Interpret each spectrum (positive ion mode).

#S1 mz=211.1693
dominant (60-100%): 67.055 [C5H7+]	81.034 [C5H5O+]	81.071 [C6H9+]	93.070 [C7H9+]	95.086 [C7H11+]	107.086 [C8H11+]	109.102 [C8H13+]	119.086	135.117 [C10H15+ (C3H8O2 lost)]	175.148 [C13H19+ (2 H2O lost)] | major (25-60%): 55.055 [C4H7+]	69.071 [C5H9+]	71.050 [C4H7O+]	79.055 [C6H7+]	83.050 [C5H7O+]	83.086 [C6H11+]	91.055 [C7H7+]	95.050 [C6H7O+]	97.065 [C6H9O+]	105.070 [C8H9+]	121.101 [C9H13+ (C4H10O2 lost)]	123.117 [C9H15+ (C4H8O2 lost)]	128.008	133.101 [C10H13+ (C3H10O2 lost)]	147.117 [C11H15+ (C2H8O2 lost)]	193.122	193.159 [C13H21O+ (H2O lost)]	211.169 [precursor]
Probably FA 13:1;O, C13H24O3, as [M+H-H2O]+. CE 27.5.

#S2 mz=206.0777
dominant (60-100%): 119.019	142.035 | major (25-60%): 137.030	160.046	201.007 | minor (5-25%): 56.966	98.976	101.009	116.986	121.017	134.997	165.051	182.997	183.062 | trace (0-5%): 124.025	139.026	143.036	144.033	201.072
Probably not a sample metabolite as such: magnesium adduct ion, MgC8H12N3O2+. CE 27.5.

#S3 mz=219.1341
dominant (60-100%): 86.097 [C5H12N+] | major (25-60%): 98.976	116.986 | minor (5-25%): 56.966	61.029 [C2H5O2+]	74.061 [C3H8NO+]	134.997	177.007	195.018	203.143	219.134 [precursor] | trace (0-5%): 72.082 [C4H10N+]	85.029 [C4H5O2+]	119.019	146.997	177.043
C9H19N2O4+; most likely C9H18N2O4 as [M+H]+. No structure assigned. CE 27.5.

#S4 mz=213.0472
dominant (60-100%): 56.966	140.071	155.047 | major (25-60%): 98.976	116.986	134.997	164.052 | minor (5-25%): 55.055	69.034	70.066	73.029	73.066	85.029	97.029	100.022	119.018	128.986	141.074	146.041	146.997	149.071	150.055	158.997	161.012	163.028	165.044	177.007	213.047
By mass alone: 140.071 C7H10NO2+, 85.029 C4H5O2+, 73.029 C3H5O2+. No formula scored well. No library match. CE 27.5.

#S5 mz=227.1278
dominant (60-100%): 85.065 [C5H9O+ from *CC=CCCO]	131.086 [C10H11+ (C2H8O4 lost)] | major (25-60%): 67.055 [C5H7+]	93.071 [C7H9+]	107.086 [C8H11+]	121.101 [C9H13+]	133.101 [C10H13+ (C2H6O4 lost)]	145.101 [C11H13+ (CH6O4 lost)]	149.096 [C10H13O+ (C2H6O3 lost)]	167.107 [C10H15O2+ from *C1CCC(=O)C1CC=CCCO]	191.107 [C12H15O2+ (2 H2O lost)]	209.117 [C12H17O3+ (H2O lost)]	227.128 [precursor] | minor (5-25%): 69.071 [C5H9+]	71.050 [C4H7O+ from *C=CCCO]	79.055 [C6H7+]	81.071 [C6H9+]	83.050 [C5H7O+]	91.055 [C7H7+]	95.050 [C6H7O+]	95.086 [C7H11+]	105.070 [C8H9+]	111.045 [C6H7O2+]	119.086 [C9H11+]	121.065 [C8H9O+]	163.112 [C11H15O+ (CH2O2 + H2O lost)]	173.133	191.143
[M+H]+ of C12H18O4, probably 12-hydroxyjasmonic acid, O=C(O)CC1CCC(=O)C1CC=CCCO. Likely class: Fatty Acyls. CE 27.5.
Possible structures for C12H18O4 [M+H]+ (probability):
- 12-hydroxyjasmonic acid, O=C(O)CC1CCC(=O)C1CC=CCCO, p=86%
- 5-[2-(5-acetyloxolan-2-yl)ethyl]oxolan-2-one, CC(=O)C1CCC(CCC2CCC(=O)O2)O1, p=3%
- not listed, p=11%

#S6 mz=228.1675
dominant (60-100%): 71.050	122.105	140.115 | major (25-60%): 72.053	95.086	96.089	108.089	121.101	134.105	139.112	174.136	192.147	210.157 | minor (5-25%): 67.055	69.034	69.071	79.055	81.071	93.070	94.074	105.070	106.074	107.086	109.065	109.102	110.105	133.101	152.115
Precursor loses H2O to 210.157, 2 H2O to 192.147, 3 H2O to 174.136. No formula scored well. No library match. CE 27.5.

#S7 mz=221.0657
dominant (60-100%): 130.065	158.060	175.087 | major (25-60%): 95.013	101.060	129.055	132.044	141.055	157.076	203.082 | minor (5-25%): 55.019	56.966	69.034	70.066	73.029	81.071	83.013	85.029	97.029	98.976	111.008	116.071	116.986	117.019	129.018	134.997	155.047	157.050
Tentative composition C8H13O7+. This spectrum alone may not be enough to confirm it. Much of the strong signal is not assigned to this ion. CE 27.5.

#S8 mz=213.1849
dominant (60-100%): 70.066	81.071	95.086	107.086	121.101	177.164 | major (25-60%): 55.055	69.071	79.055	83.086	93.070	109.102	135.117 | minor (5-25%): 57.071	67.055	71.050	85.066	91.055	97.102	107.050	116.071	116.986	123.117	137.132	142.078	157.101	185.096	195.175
Precursor loses H2O to 195.175, 2 H2O to 177.164. By mass alone: 137.132 C10H17+, 123.117 C9H15+, 109.102 C8H13+, 97.102 C7H13+, 95.086 C7H11+, 85.066 C5H9O+, 83.086 C6H11+, 81.071 C6H9+, 71.050 C4H7O+, 69.071 C5H9+, 67.055 C5H7+. No formula scored well. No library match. CE 27.5.

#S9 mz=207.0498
dominant (60-100%): 57.034 [C3H5O+]	101.024 [C4H5O3+]	115.039 [C5H7O3+ (C2H4O4 lost)] | major (25-60%): 55.019 [C3H3O+]	56.966	61.029 [C2H5O2+]	71.014 [C3H3O2+]	73.029 [C3H5O2+]	83.013 [C4H3O2+]	85.029 [C4H5O2+]	87.045 [C4H7O2+]	99.008 [C4H3O3+]	129.018 [C5H5O4+ (C2H6O3 lost)]	143.034 [C6H7O4+ (CH2O2 + H2O lost)]	147.029 [C5H7O5+ (C2H4O2 lost)]	157.013 [C6H5O5+ (CH6O2 lost)] | minor (5-25%): 69.034 [C4H5O+]	89.024 [C3H5O3+]	95.013 [C5H3O2+]	95.086	105.070	111.008 [C5H3O3+ (C2H8O4 lost)]	119.018	119.086	127.039 [C6H7O3+ (CH4O4 lost)]	131.034 [C5H7O4+ (C2H4O3 lost)]	147.117	161.029
C7H11O7+; most likely C7H10O7 as [M+H]+. No structure assigned. CE 27.5.

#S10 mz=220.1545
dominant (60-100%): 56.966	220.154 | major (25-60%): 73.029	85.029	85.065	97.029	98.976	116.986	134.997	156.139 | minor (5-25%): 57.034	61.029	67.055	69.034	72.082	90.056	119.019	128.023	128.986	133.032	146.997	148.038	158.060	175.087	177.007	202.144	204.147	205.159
Tentative composition C10H22NO4+. CE 27.5.

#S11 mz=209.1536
dominant (60-100%): 93.070 [C7H9+]	107.086 [C8H11+]	109.065 [C7H9O+]	109.102 [C8H13+]	121.065 [C8H9O+ (C5H12O lost)]	149.060	191.143 [C13H19O+ (H2O lost)]	209.153 [precursor] | major (25-60%): 67.055 [C5H7+]	69.071 [C5H9+]	79.055 [C6H7+]	81.071 [C6H9+]	83.050 [C5H7O+]	91.055 [C7H7+]	95.050 [C6H7O+]	95.086 [C7H11+]	97.065 [C6H9O+]	105.070 [C8H9+]	106.042 [C7H6O+•]	121.101 [C9H13+ (C4H8O2 lost)]	133.101 [C10H13+ (C3H8O2 lost)]	135.080 [C9H11O+ (C4H10O lost)]	149.096 [C10H13O+ (C3H8O lost)]	149.133 [C11H17+ (C2H4O2 lost)]	151.112 [C10H15O+ (C3H6O lost)]	153.091 [C9H13O2+ (C4H8 lost)]	173.133 [C13H17+ (2 H2O lost)]	177.055
C13H21O2+; most likely C13H20O2 as [M+H]+. No structure assigned. CE 27.5.
Possible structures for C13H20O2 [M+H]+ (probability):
- CC(=O)C=CC12OC1(C)CCCC2(C)C, p=26%
- hydroxy-beta-ionone, CC(=O)C=CC1=C(C)CC(O)CC1(C)C, p=5%
- not listed, p=69%

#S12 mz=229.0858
dominant (60-100%): 107.050 [C7H7O+]	135.044 [C8H7O2+ from *C=CC1=CC(=O)CC(O)=C1]	229.086 [precursor] | major (25-60%): 91.055 [C7H7+ benzyl/tropylium]	119.049 [C8H7O+ from *C=Cc1ccc(O)cc1] | minor (5-25%): 67.055 [C5H7+]	109.102	120.057 [C8H8O+•]	145.065 [C10H9O+ (C4H4O2 lost)]	155.086 [C12H11+ (C2H2O3 lost)]	165.070 [C13H9+ (CH2O2 + H2O lost)]	183.080 [C13H11O+ (CH2O2 lost)]	211.075 [C14H11O2+ (H2O lost)] | trace (0-5%): 79.055 [C6H7+]	95.050 [C6H7O+ from *c1ccc(O)cc1]	111.044 [C6H7O2+ from *C1=CC(=O)CC(O)=C1]	121.029 [C7H5O2+]	136.052	141.070 [C11H9+ (C3H4O3 lost)]	153.070 [C12H9+ (C2H4O3 lost)]
[M+H]+ of C14H12O3, probably O=C1C=C(C=Cc2ccc(O)cc2)C=C(O)C1. CE 27.5.
Possible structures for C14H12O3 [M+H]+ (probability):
- O=C1C=C(C=Cc2ccc(O)cc2)C=C(O)C1, p=74%
- not listed, p=26%

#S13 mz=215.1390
dominant (60-100%): 215.139 [precursor] | major (25-60%): 169.134 [C9H17N2O+ (CH2O2 lost)] | minor (5-25%): 56.966	58.066 [C3H8N+]	61.029 [C2H5O2+]	70.066 [C4H8N+]	72.082 [C4H10N+]	73.029 [C3H5O2+]	85.029 [C4H5O2+]	97.029 [C5H5O2+]	98.976	116.071 [C5H10NO2+ (C5H9NO lost)]	116.986	119.019	134.023	143.028	146.997	161.028	170.033	206.044 | trace (0-5%): 57.034 [C3H5O+]	69.034 [C4H5O+]	84.081 [C5H10N+]	125.018	127.039 [C6H7O3+ (C4H12N2 lost)]	128.986	177.007	197.038
C10H19N2O3+; most likely C10H18N2O3 as [M+H]+. No structure assigned. CE 27.5.

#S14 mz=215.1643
dominant (60-100%): 81.071 [C6H9+]	95.086 [C7H11+]	161.133 [C12H17+ (3 H2O lost)] | major (25-60%): 67.055 [C5H7+]	69.071 [C5H9+]	105.070 [C8H9+]	119.086 [C9H11+ (C3H12O3 lost)]	133.101 [C10H13+ (C2H10O3 lost)]	179.143 [C12H19O+ (2 H2O lost)] | minor (5-25%): 55.055 [C4H7+]	71.050 [C4H7O+]	79.055 [C6H7+]	83.086 [C6H11+]	85.066 [C5H9O+]	91.055 [C7H7+]	93.071 [C7H9+]	97.065 [C6H9O+]	97.102 [C7H13+]	99.081 [C6H11O+]	107.086 [C8H11+]	109.102 [C8H13+]	121.101 [C9H13+ (C3H10O3 lost)]	123.081	135.117 [C10H15+ (C2H8O3 lost)]	137.133 [C10H17+ (C2H6O3 lost)]	150.969	159.117	197.154 [C12H21O2+ (H2O lost)]
C12H23O3+; most likely C12H22O3 as [M+H]+. No structure assigned. CE 27.5.

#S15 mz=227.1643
dominant (60-100%): 133.101 [C10H13+ (C3H10O3 lost)] | major (25-60%): 93.070 [C7H9+]	95.050 [C6H7O+]	95.086 [C7H11+]	107.086 [C8H11+]	121.101 [C9H13+]	140.047	155.070 [C8H11O3+ (C5H12 lost)]	163.148 [C12H19+ (CH2O2 + H2O lost)]	173.133 [C13H17+ (3 H2O lost)]	181.050	191.143 [C13H19O+ (2 H2O lost)]	209.154 [C13H21O2+ (H2O lost)]	227.164 [precursor] | minor (5-25%): 69.071 [C5H9+]	71.050 [C4H7O+]	73.029 [C3H5O2+]	81.071 [C6H9+]	91.055 [C7H7+]	97.065 [C6H9O+]	99.081 [C6H11O+]	105.070 [C8H9+]	109.065 [C7H9O+]	109.102 [C8H13+]	131.086 [C10H11+ (C3H12O3 lost)]	135.117 [C10H15+ (C3H8O3 lost)]	149.133 [C11H17+ (C2H6O3 lost)]	153.091 [C9H13O2+ (C4H10O lost)]
C13H23O3+; most likely C13H22O3 as [M+H]+. No structure assigned. CE 27.5.

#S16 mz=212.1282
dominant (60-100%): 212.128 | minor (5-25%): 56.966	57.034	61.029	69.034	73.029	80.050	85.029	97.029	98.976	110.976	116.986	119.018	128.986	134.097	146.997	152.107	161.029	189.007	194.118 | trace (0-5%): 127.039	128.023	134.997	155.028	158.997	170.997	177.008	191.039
Composition C11H18NO3+; not identified further. CE 27.5.

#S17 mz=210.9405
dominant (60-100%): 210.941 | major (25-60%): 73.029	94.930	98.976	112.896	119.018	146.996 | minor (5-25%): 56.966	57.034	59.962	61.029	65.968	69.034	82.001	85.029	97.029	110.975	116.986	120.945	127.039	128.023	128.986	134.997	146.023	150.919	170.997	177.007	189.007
Precursor loses C2H4O2 to 150.919. No formula scored well. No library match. CE 27.5.

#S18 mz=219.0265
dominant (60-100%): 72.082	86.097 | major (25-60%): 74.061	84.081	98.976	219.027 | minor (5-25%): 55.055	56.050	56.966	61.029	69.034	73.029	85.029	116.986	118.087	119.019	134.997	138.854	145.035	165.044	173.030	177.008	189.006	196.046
By mass alone: 85.029 C4H5O2+, 73.029 C3H5O2+, 61.029 C2H5O2+. No formula scored well. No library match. CE 27.5.

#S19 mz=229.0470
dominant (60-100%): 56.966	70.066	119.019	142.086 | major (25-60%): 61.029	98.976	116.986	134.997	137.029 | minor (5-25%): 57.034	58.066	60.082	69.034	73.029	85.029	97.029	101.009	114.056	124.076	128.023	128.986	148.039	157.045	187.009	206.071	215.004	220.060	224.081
By mass alone: 124.076 C7H10NO+, 114.056 C5H8NO2+, 97.029 C5H5O2+, 85.029 C4H5O2+, 73.029 C3H5O2+. Possible markers: 85.029 (the acylcarnitine marker). No formula scored well. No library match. CE 27.5.

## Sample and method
Organism listed for the study: Causonis japonica
Mass spectrometer: Q Exactive
Dataset: Reference metabolome of Causonis japonica, several tissues, redundant spectra removed
